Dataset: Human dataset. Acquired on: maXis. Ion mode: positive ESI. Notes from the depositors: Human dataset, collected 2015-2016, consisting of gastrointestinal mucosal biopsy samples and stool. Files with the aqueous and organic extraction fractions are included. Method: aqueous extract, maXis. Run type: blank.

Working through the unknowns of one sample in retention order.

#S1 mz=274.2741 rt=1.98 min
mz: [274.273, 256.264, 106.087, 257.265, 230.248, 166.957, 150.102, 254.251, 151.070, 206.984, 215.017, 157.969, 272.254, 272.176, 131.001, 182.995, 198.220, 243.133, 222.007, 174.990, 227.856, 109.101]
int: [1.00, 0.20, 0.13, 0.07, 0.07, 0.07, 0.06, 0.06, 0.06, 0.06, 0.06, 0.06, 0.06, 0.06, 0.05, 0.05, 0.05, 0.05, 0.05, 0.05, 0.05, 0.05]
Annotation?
Best ion formula, uncertain: C16H36NO2+.

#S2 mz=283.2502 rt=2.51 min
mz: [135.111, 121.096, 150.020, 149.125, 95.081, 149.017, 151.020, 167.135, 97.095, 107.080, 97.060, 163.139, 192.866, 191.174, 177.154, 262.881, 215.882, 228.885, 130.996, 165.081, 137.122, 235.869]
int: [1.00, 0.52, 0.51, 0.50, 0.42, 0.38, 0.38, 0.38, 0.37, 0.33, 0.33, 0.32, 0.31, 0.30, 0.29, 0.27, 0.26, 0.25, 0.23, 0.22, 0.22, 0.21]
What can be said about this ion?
Unknown.

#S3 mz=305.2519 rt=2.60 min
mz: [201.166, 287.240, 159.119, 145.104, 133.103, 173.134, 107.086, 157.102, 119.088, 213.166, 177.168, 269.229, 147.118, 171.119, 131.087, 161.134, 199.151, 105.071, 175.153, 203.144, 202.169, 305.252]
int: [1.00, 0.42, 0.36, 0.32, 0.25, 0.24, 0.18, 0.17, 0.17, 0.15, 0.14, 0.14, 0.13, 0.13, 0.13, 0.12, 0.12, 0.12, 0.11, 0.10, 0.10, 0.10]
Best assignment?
Neutral losses: H2O to 287.240, 2 H2O to 269.229.

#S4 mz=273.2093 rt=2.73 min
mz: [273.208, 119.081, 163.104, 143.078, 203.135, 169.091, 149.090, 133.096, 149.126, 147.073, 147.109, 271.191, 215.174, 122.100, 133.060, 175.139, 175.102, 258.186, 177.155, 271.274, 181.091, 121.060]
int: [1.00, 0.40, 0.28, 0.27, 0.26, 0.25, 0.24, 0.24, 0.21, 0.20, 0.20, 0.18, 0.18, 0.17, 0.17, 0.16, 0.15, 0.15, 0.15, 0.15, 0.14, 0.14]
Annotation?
Unknown.

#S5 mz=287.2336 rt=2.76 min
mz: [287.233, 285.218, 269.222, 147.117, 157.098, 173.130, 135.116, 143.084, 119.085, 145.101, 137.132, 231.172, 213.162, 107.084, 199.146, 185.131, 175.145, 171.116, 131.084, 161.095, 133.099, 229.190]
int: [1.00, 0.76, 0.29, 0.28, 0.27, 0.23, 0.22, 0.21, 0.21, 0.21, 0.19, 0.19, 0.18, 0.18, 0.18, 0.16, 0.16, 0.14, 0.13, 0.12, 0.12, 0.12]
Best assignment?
Ranked ion formulas (unconfirmed): C15H31N2O3+ (score 0.39, explains 64%). Neutral losses: H2O to 269.222, C4H8 to 231.172.

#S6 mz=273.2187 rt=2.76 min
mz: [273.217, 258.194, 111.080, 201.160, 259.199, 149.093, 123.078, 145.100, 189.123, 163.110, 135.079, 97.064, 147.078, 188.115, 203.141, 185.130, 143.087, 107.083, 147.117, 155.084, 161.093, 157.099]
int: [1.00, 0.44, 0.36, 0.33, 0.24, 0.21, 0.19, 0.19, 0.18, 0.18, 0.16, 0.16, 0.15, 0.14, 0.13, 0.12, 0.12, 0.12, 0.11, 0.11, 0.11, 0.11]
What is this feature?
Ranked ion formulas (unconfirmed): C14H29N2O3+ (score 0.08, explains 54%).

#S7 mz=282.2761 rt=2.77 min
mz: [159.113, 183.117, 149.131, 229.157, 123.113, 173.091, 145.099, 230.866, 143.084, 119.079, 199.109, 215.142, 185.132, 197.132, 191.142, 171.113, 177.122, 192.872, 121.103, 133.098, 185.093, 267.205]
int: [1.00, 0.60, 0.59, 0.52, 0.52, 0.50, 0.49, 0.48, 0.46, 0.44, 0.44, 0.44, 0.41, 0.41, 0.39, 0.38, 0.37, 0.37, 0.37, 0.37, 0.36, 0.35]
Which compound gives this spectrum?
Unassigned.

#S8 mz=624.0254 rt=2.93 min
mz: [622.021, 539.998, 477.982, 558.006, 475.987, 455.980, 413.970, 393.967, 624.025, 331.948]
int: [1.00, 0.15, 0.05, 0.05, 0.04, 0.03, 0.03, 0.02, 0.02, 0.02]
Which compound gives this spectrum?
Likely inorganic or metal-containing ion. (p = 0.80)

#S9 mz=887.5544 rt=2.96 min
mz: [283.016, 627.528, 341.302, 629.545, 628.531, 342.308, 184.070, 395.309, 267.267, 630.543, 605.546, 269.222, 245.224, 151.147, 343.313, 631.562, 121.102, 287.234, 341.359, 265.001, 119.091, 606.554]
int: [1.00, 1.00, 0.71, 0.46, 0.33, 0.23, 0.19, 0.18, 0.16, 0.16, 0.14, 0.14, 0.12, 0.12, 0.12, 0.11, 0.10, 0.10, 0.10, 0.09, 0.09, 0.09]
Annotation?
Low-mass fragments fit 121.102 C9H13+.

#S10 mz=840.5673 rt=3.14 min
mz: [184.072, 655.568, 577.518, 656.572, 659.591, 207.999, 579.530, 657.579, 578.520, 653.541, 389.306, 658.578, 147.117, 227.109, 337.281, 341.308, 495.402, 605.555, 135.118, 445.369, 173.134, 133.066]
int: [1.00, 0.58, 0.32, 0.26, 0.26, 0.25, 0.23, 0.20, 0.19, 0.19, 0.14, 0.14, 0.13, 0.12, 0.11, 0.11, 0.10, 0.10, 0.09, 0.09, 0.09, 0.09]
assignment: ["C5H15NO4P+", "C43H75O4+", "C37H69O4+", null, null, "C5H7NO6P+", "C37H71O4+", "C43H77O4+", null, null, null, "C42H76NO4+", "C11H15+", null, null, null, "C30H55O5+", null, null, null, null, null]
What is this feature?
Best ion formula, uncertain: C46H83NO10P+. This scan alone may not settle the call. (p = 0.78)

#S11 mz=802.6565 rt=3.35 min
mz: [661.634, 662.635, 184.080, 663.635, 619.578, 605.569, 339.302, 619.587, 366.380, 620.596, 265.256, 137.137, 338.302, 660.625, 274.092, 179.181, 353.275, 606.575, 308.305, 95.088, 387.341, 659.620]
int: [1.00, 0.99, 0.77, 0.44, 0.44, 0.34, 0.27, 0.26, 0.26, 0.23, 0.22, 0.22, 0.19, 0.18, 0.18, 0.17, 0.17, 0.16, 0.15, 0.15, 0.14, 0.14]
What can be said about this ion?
Neutral losses: C2H8NO4P to 661.634.

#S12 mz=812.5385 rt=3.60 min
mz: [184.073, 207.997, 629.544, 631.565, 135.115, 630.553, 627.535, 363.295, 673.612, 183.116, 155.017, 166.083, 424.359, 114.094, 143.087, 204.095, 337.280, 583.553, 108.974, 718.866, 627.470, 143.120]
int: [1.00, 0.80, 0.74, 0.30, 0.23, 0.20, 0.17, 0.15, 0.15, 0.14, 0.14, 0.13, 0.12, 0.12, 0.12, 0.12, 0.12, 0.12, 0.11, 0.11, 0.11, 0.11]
assignment: ["C5H15NO4P+", null, null, "C41H75O4+", null, null, "C41H71O4+", null, null, "C14H15+", "C3H7O7+", null, "C29H46NO+", null, null, null, null, null, null, null, "C36H68O6P+", null]
Best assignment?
A weak lead: PS 38:4, C44H78NO10P, [M+H]+. (p = 0.57)

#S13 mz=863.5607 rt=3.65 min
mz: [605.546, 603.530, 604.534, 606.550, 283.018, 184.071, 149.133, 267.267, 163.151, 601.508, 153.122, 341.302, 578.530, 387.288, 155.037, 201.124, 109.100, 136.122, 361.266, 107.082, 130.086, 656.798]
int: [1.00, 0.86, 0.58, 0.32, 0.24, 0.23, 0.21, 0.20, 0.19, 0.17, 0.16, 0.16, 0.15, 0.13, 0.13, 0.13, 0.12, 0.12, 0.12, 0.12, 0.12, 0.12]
assignment: [null, "C39H71O4+", null, null, "C8H12O9P+", null, null, "C18H35O+", null, null, null, "C21H41O3+", null, "C25H39O3+", null, null, "C8H13+", null, null, null, null, null]
What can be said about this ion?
C45H84O13P+; most likely C45H83O13P as [M+H]+. No structure assigned. Likely class: Glycerophospholipids. (p = 0.74)

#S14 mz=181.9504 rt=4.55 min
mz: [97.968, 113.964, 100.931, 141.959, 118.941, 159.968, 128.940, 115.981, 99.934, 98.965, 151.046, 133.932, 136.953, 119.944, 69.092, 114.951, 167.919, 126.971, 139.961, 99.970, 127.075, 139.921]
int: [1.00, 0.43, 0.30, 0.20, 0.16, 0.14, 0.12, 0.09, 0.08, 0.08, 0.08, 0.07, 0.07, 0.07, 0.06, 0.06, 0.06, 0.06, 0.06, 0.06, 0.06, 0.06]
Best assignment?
Likely inorganic or metal-containing ion. (p = 0.80)

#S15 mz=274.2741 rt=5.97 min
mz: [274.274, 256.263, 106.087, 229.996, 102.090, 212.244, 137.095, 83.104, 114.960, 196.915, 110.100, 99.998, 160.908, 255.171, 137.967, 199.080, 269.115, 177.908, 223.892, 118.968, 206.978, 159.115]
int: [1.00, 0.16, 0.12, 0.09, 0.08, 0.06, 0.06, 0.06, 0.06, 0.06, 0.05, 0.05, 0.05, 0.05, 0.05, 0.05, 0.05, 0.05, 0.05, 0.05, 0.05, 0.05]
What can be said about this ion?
Best ion formula, uncertain: C16H36NO2+.

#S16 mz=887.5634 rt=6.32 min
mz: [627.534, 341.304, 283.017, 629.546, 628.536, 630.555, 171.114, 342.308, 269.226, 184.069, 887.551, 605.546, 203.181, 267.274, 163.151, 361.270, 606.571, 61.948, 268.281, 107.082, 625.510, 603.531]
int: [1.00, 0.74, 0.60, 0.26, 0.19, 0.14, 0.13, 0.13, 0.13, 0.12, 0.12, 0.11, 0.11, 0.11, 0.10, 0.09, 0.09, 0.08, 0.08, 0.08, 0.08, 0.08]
assignment: [null, "C21H41O3+", null, null, null, null, null, null, "C20H29+", null, "precursor", null, null, null, null, null, null, null, null, null, null, null]
What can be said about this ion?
Best ion formula, uncertain: C45H85NaO13P+. This scan alone may not settle the call. (p = 0.66)

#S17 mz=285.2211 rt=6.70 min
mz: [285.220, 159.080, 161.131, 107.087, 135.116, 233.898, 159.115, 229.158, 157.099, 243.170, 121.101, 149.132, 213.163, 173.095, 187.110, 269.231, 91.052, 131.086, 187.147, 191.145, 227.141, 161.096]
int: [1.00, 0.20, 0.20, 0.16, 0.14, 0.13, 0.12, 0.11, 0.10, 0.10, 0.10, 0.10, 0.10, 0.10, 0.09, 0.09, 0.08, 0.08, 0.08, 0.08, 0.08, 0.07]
assignment: ["precursor", "C11H11O+", "C12H17+", null, "C10H15+", null, null, "C16H21O+", "C12H13+", null, "C9H13+", "C11H17+", "C16H21+", "C12H13O+", "C13H15O+", null, null, "C10H11+", "C14H19+", null, "C16H19O+", "C11H13O+"]
Best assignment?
Best ion formula, uncertain: C20H29O+. (p = 0.85)

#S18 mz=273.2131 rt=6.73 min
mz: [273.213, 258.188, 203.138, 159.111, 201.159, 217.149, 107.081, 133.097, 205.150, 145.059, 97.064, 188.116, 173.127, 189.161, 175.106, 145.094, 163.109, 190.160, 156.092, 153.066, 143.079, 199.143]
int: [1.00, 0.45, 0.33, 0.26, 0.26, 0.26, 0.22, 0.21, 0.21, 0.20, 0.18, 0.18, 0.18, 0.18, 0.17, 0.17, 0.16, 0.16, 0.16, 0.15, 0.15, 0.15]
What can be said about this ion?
Neutral losses: C4H8 to 217.149, C5H8 to 205.150.

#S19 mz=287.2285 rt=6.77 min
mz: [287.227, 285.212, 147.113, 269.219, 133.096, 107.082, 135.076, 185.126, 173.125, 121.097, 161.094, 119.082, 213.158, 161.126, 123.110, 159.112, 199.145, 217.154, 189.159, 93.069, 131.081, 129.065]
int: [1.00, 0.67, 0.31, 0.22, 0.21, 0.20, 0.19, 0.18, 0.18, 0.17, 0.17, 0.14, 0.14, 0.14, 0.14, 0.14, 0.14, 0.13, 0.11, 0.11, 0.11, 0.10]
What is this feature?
Neutral losses: H2O to 269.219.

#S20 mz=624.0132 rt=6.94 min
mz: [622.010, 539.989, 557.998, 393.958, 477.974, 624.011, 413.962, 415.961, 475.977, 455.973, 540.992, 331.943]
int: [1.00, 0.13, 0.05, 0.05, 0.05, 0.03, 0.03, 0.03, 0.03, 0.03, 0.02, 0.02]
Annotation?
Likely inorganic or metal-containing ion. (p = 0.80)

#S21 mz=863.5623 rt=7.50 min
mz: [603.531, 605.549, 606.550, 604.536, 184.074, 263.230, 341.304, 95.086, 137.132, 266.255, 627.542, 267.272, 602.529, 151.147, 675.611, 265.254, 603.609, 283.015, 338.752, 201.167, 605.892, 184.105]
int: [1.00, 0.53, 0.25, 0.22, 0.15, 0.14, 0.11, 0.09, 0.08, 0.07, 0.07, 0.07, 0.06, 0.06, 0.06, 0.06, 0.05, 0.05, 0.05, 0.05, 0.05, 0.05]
assignment: ["C39H71O4+", "C39H73O4+", null, null, null, null, "C21H41O3+", "C7H11+", "C10H17+", null, "C38H76O4P+", null, null, "C11H19+", null, "C18H33O+", "C41H79O2+", "C15H8O4P+", null, null, null, null]
Identity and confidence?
Probably PI 36:2, C45H83O13P, as [M+H]+. (p = 0.74)

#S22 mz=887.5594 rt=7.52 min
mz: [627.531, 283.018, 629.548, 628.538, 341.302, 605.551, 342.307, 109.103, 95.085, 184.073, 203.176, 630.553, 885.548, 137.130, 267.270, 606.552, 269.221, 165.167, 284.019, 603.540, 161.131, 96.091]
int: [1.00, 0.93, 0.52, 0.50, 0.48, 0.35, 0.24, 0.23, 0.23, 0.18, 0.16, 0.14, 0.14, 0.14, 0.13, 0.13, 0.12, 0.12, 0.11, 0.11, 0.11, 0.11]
assignment: ["C41H71O4+", "C8H12O9P+", "C41H73O4+", null, "C21H41O3+", "C39H73O4+", null, null, "C7H11+", null, null, null, null, null, "C18H35O+", null, null, null, null, null, "C12H17+", null]
What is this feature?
Best ion formula, uncertain: C47H84O13P+. This scan alone may not settle the call. (p = 0.72)
